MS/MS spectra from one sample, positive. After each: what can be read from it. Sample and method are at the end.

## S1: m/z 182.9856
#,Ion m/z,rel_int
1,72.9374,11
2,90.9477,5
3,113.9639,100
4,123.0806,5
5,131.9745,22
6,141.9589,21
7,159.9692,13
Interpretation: Reads as inorganic or metal-containing ion. Estimated probability 0.80. Retention 242 s.

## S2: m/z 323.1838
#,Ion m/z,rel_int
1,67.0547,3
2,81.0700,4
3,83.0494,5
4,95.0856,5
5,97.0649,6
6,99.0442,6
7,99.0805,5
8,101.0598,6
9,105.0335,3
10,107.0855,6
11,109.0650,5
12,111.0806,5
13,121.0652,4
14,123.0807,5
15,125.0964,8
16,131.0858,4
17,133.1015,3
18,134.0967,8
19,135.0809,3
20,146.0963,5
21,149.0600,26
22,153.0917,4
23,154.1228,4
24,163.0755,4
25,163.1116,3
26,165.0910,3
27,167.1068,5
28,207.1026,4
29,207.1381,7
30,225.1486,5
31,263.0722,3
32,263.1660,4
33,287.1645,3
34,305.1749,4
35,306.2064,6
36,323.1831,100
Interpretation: Ion C16H28NaO5+, likely [M+Na]+ of C16H28O5; structure open. Another ion of the same compound would help confirm this. Estimated probability 0.78. Retention 242 s.
Peak assignments: 323.1831 = C16H28NaO5+ precursor; 225.1486 = C13H21O3+ loss of C3H7NaO2; 207.1381 = C13H19O2+ loss of C3H9NaO3; 167.1068 = C10H15O2+ loss of C6H13NaO3; 165.0910 = C10H13O2+ loss of C6H15NaO3; 163.1116 = C11H15O+ loss of C5H13NaO4; 163.0755 = C10H11O2+ loss of C6H17NaO3; 153.0917 = C9H13O2+ loss of C7H15NaO3; 149.0600 = C9H9O2+ loss of C7H19NaO3; 135.0809 = C9H11O+ loss of C7H17NaO4; 133.1015 = C10H13+ loss of C6H15NaO5; 131.0858 = C10H11+ loss of C6H17NaO5; 125.0964 = C8H13O+ loss of C8H15NaO4; 123.0807 = C8H11O+; 121.0652 = C8H9O+; 111.0806 = C7H11O+; 109.0650 = C7H9O+; 107.0855 = C8H11+; 105.0335 = C7H5O+; 101.0598 = C5H9O2+; 99.0805 = C6H11O+; 99.0442 = C5H7O2+; 97.0649 = C6H9O+; 95.0856 = C7H11+; 83.0494 = C5H7O+; 81.0700 = C6H9+; 67.0547 = C5H7+

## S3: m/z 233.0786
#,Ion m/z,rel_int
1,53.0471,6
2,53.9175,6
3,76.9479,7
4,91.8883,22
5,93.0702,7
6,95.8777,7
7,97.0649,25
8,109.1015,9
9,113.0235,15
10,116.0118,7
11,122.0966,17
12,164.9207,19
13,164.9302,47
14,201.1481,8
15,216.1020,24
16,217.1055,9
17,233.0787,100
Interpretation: Reads as inorganic or metal-containing ion. A better scan would help confirm this. Estimated probability 0.78. Retention 245 s.

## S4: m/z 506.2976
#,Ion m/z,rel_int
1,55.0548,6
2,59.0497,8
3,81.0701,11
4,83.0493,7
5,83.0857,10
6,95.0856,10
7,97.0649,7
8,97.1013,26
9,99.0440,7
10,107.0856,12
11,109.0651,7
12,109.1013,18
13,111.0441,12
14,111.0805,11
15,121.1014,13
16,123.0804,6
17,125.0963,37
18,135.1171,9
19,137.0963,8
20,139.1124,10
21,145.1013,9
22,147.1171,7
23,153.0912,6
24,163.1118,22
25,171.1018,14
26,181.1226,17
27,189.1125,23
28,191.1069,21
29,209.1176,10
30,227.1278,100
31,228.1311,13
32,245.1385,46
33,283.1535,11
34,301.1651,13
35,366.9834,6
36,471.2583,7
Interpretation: Ion C24H44NO10+, likely [M+NH4]+ of C24H40O10; structure open. Estimated probability 0.86. Retention 245 s.
Peak assignments: 471.2583 = C24H39O9+ loss of H2O + NH3; 301.1651 = C15H25O6+; 283.1535 = C15H23O5+; 245.1385 = C12H21O5+; 227.1278 = C12H19O4+; 209.1176 = C12H17O3+; 191.1069 = C12H15O2+; 189.1125 = C9H17O4+; 181.1226 = C11H17O2+; 171.1018 = C9H15O3+; 163.1118 = C11H15O+; 153.0912 = C9H13O2+; 147.1171 = C11H15+; 145.1013 = C11H13+; 139.1124 = C9H15O+; 137.0963 = C9H13O+; 135.1171 = C10H15+; 125.0963 = C8H13O+; 123.0804 = C8H11O+; 121.1014 = C9H13+; 111.0805 = C7H11O+; 111.0441 = C6H7O2+; 109.1013 = C8H13+; 109.0651 = C7H9O+; 107.0856 = C8H11+; 99.0440 = C5H7O2+; 97.1013 = C7H13+; 97.0649 = C6H9O+; 95.0856 = C7H11+; 83.0857 = C6H11+; 83.0493 = C5H7O+; 81.0701 = C6H9+; 59.0497 = C3H7O+; 55.0548 = C4H7+

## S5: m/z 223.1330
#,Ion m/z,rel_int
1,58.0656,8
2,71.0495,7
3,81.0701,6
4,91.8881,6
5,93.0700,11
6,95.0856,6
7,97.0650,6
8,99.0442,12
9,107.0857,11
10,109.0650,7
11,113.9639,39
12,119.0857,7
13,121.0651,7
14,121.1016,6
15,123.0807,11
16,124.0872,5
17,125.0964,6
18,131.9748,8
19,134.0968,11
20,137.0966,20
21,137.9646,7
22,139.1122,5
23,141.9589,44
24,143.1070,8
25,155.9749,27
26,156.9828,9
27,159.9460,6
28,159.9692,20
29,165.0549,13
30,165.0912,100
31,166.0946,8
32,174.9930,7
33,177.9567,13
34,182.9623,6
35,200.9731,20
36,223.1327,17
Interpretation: Ion C13H19O3+, likely [M+H]+ of C13H18O3; structure open. A better scan would help confirm this. Estimated probability 0.80. Retention 246 s.
Peak assignments: 223.1327 = C13H19O3+ precursor; 165.0912 = C10H13O2+ loss of C3H6O; 165.0549 = C9H9O3+ loss of C4H10; 143.1070 = C8H15O2+ loss of C5H4O; 139.1122 = C9H15O+ loss of C4H4O2; 137.0966 = C9H13O+ loss of C4H6O2; 125.0964 = C8H13O+ loss of C5H6O2; 123.0807 = C8H11O+ loss of C5H8O2; 121.1016 = C9H13+ loss of C4H6O3; 121.0651 = C8H9O+ loss of C5H10O2; 119.0857 = C9H11+ loss of C4H8O3; 109.0650 = C7H9O+ loss of C6H10O2; 107.0857 = C8H11+ loss of C5H8O3; 99.0442 = C5H7O2+ loss of C8H12O; 97.0650 = C6H9O+ loss of C7H10O2; 95.0856 = C7H11+ loss of C6H8O3; 93.0700 = C7H9+ loss of C6H10O3; 81.0701 = C6H9+ loss of C7H10O3; 71.0495 = C4H7O+ loss of C9H12O2

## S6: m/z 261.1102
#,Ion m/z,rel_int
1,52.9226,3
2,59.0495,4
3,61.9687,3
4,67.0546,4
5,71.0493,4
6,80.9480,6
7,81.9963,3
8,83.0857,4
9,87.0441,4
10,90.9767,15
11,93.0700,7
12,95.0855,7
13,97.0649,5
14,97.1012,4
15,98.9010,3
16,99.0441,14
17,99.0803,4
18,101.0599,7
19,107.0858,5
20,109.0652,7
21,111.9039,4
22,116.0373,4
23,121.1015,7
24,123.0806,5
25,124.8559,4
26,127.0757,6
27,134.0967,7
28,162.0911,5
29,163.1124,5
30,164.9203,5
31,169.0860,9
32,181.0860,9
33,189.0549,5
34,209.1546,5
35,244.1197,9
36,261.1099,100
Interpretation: Ion C13H18NaO4+, likely [M+Na]+ of C13H18O4; structure open. Class: Benzene and substituted derivatives. Another ion of the same compound would help confirm this. Estimated probability 0.93. Retention 247 s.
Peak assignments: 261.1099 = C13H18NaO4+ precursor; 181.0860 = C10H13O3+ loss of C3H5NaO; 169.0860 = C9H13O3+ loss of C4H5NaO; 163.1124 = C11H15O+ loss of C2H3NaO3; 127.0757 = C7H11O2+ loss of C6H7NaO2; 123.0806 = C8H11O+ loss of C5H7NaO3; 121.1015 = C9H13+ loss of C4H5NaO4; 109.0652 = C7H9O+ loss of C6H9NaO3; 107.0858 = C8H11+ loss of C5H7NaO4; 101.0599 = C5H9O2+ loss of C8H9NaO2; 99.0803 = C6H11O+ loss of C7H7NaO3; 99.0441 = C5H7O2+ loss of C8H11NaO2; 97.1012 = C7H13+ loss of C6H5NaO4; 97.0649 = C6H9O+ loss of C7H9NaO3; 95.0855 = C7H11+ loss of C6H7NaO4; 93.0700 = C7H9+ loss of C6H9NaO4; 87.0441 = C4H7O2+ loss of C9H11NaO2; 83.0857 = C6H11+ loss of C7H7NaO4; 71.0493 = C4H7O+ loss of C9H11NaO3; 67.0546 = C5H7+ loss of C8H11NaO4; 59.0495 = C3H7O+

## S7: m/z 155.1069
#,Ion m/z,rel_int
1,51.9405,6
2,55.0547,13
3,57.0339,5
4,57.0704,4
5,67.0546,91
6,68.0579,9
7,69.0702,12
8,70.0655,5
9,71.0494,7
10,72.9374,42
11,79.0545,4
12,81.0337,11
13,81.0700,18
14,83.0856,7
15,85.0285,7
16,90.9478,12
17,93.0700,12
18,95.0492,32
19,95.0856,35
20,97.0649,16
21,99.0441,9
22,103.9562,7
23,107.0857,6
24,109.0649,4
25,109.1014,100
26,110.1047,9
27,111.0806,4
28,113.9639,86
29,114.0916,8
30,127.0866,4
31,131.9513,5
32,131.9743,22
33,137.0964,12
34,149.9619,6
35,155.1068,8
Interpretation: Ion C9H15O2+, likely [M+H]+ of C9H14O2; structure open. Estimated probability 0.87. Retention 247 s.
Peak assignments: 155.1068 = C9H15O2+ precursor; 137.0964 = C9H13O+ loss of H2O; 111.0806 = C7H11O+ loss of C2H4O; 109.1014 = C8H13+ loss of CH2O2; 109.0649 = C7H9O+ loss of C2H6O; 107.0857 = C8H11+ loss of CH4O2; 99.0441 = C5H7O2+ loss of C4H8; 97.0649 = C6H9O+ loss of C3H6O; 95.0856 = C7H11+ loss of C2H4O2; 95.0492 = C6H7O+ loss of C3H8O; 93.0700 = C7H9+ loss of C2H6O2; 85.0285 = C4H5O2+ loss of C5H10; 83.0856 = C6H11+ loss of C3H4O2; 81.0700 = C6H9+ loss of C3H6O2; 81.0337 = C5H5O+ loss of C4H10O; 79.0545 = C6H7+ loss of C3H8O2; 71.0494 = C4H7O+ loss of C5H8O; 69.0702 = C5H9+ loss of C4H6O2; 67.0546 = C5H7+ loss of C4H8O2; 57.0704 = C4H9+ loss of C5H6O2; 57.0339 = C3H5O+ loss of C6H10O; 55.0547 = C4H7+ loss of C5H8O2

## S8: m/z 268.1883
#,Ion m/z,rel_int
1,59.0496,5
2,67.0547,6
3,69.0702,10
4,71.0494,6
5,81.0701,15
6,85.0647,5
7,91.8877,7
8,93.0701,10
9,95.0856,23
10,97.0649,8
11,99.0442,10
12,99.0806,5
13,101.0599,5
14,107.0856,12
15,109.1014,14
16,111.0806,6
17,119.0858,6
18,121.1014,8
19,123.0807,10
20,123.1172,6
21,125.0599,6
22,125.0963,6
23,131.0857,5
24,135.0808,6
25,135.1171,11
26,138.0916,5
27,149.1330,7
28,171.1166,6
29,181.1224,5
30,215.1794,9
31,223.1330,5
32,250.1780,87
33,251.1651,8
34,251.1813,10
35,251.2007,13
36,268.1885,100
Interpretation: Mass differences fit H2O to 250.1780. Small ions: 101.0599 C5H9O2+, 99.0806 C6H11O+, 85.0647 C5H9O+, 71.0494 C4H7O+, 69.0702 C5H9+, 67.0547 C5H7+, 59.0496 C3H7O+. Ranked ion formulas (unconfirmed): C13H27NNaO3+ (score 0.33, explains 78%). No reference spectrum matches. Retention 248 s.

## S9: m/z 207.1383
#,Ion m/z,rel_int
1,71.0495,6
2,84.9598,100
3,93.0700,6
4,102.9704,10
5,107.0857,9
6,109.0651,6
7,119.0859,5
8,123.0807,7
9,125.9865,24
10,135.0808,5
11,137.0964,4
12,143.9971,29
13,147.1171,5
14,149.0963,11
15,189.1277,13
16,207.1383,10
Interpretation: Ion C13H19O2+, likely [M+H]+ of C13H18O2; structure open. Some main peaks are unassigned, so the spectrum may be mixed. Retention 249 s.

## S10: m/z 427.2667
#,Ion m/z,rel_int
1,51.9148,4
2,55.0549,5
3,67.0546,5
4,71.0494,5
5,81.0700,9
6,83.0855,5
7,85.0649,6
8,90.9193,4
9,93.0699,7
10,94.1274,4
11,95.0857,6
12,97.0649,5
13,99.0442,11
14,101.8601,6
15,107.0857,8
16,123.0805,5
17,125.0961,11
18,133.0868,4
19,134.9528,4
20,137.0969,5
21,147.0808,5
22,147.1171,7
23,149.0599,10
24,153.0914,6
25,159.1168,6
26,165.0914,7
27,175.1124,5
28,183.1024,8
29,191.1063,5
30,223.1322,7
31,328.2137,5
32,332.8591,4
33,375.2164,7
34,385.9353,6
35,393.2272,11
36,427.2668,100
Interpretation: Ion C21H40NaO7+, likely [M+Na]+ of C21H40O7; structure open. Another ion of the same compound would help confirm this. Estimated probability 0.89. Retention 250 s.
Peak assignments: 427.2668 = C21H40NaO7+ precursor; 191.1063 = C12H15O2+; 183.1024 = C10H15O3+; 175.1124 = C12H15O+; 165.0914 = C10H13O2+; 159.1168 = C12H15+; 153.0914 = C9H13O2+; 149.0599 = C9H9O2+; 147.1171 = C11H15+; 147.0808 = C10H11O+; 137.0969 = C9H13O+; 133.0868 = C6H13O3+; 125.0961 = C8H13O+; 123.0805 = C8H11O+; 107.0857 = C8H11+; 99.0442 = C5H7O2+; 97.0649 = C6H9O+; 95.0857 = C7H11+; 93.0699 = C7H9+; 85.0649 = C5H9O+; 83.0855 = C6H11+; 81.0700 = C6H9+; 71.0494 = C4H7O+; 67.0546 = C5H7+; 55.0549 = C4H7+

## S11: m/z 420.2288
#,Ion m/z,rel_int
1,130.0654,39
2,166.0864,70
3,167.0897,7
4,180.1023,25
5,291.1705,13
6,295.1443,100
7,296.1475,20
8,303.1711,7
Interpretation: Ion formula probably C25H30N3O3+. Estimated probability 0.61. Retention 251 s.
Peak assignments: 303.1711 = C17H23N2O3+ loss of C8H7N; 295.1443 = C18H19N2O2+ loss of C7H11NO; 291.1705 = C16H23N2O3+ loss of C9H7N; 180.1023 = C10H14NO2+; 166.0864 = C9H12NO2+; 130.0654 = C9H8N+

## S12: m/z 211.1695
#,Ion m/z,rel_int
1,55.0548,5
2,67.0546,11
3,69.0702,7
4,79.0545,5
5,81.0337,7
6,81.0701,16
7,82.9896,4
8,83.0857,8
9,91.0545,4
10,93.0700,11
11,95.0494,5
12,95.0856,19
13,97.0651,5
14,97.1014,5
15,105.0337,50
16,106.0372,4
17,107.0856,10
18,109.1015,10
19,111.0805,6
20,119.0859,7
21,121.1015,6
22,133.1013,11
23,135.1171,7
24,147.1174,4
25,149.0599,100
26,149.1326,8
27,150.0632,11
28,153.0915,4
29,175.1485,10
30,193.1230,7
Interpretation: Ion C13H23O2+, likely [M+H]+ of C13H22O2; structure open. Retention 251 s.

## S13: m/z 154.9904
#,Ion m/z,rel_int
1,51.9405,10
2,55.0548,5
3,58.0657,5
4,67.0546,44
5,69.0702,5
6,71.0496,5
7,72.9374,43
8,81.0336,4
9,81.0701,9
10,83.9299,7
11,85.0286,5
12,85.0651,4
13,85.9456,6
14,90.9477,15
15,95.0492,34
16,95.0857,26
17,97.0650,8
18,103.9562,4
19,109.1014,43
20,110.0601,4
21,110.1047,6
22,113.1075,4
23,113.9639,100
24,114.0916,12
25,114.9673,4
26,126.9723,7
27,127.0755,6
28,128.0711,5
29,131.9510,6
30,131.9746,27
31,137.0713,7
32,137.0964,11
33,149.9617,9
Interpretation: Probably not a sample metabolite as such: iron adduct ion, FeC4H7N2O+. Estimated probability 0.95. Retention 254 s.

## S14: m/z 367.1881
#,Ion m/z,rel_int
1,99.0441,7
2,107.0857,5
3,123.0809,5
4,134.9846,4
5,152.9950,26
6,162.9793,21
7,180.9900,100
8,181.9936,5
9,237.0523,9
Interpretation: Ion C16H32O7P+, likely [M+H]+ of C16H31O7P; structure open. Estimated probability 0.90. Retention 254 s.
Chance of each structure for C16H31O7P [M+H]+: CCCCOC(=O)CC(C(=O)O)P(=O)(OCCCC)OCCCC (in silico): 0.07; CCCCOC(=O)CC(C(=O)OCCCC)P(=O)(OCC)OCC (in silico): 0.05; not listed: 0.88
Peak assignments: 237.0523 = C8H14O6P+ loss of C8H18O; 180.9900 = C4H6O6P+ loss of C12H26O; 162.9793 = C4H4O5P+; 152.9950 = C3H6O5P+; 134.9846 = C3H4O4P+; 123.0809 = C8H11O+; 107.0857 = C8H11+; 99.0441 = C5H7O2+

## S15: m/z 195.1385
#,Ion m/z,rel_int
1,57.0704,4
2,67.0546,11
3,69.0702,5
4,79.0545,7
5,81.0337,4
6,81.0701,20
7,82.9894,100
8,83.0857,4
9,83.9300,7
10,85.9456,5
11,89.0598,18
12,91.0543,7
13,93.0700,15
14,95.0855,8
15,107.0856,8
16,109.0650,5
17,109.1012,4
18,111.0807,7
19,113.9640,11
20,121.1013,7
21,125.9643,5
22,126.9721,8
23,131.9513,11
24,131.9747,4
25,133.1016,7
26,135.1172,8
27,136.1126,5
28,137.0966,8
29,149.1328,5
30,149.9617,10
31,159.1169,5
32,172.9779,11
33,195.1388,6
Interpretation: Composition C12H19O2+; not identified further. Some main peaks are unassigned, so the spectrum may be mixed. Retention 255 s.

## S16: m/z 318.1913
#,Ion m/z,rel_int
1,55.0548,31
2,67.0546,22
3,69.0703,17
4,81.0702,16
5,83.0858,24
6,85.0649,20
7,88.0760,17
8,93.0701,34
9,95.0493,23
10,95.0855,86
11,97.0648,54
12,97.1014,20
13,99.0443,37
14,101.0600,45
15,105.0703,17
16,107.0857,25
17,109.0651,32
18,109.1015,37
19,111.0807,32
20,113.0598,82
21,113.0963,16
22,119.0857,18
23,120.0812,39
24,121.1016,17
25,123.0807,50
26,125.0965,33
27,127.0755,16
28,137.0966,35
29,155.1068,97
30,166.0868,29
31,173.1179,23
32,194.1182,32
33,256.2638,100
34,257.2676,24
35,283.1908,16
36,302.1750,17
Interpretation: Ion formula probably C15H28NO6+. Estimated probability 0.89. Retention 257 s.
Peak assignments: 173.1179 = C9H17O3+ loss of C6H11NO3; 166.0868 = C9H12NO2+ loss of C6H16O4; 155.1068 = C9H15O2+ loss of C6H13NO4; 137.0966 = C9H13O+ loss of C6H15NO5; 127.0755 = C7H11O2+ loss of C8H17NO4; 125.0965 = C8H13O+ loss of C7H15NO5; 123.0807 = C8H11O+ loss of C7H17NO5; 121.1016 = C9H13+ loss of C6H15NO6; 119.0857 = C9H11+ loss of C6H17NO6; 113.0963 = C7H13O+; 113.0598 = C6H9O2+; 111.0807 = C7H11O+; 109.1015 = C8H13+; 109.0651 = C7H9O+; 107.0857 = C8H11+; 105.0703 = C8H9+; 101.0600 = C5H9O2+; 99.0443 = C5H7O2+; 97.1014 = C7H13+; 97.0648 = C6H9O+; 95.0855 = C7H11+; 95.0493 = C6H7O+; 93.0701 = C7H9+; 85.0649 = C5H9O+; 83.0858 = C6H11+; 81.0702 = C6H9+; 69.0703 = C5H9+; 67.0546 = C5H7+; 55.0548 = C4H7+
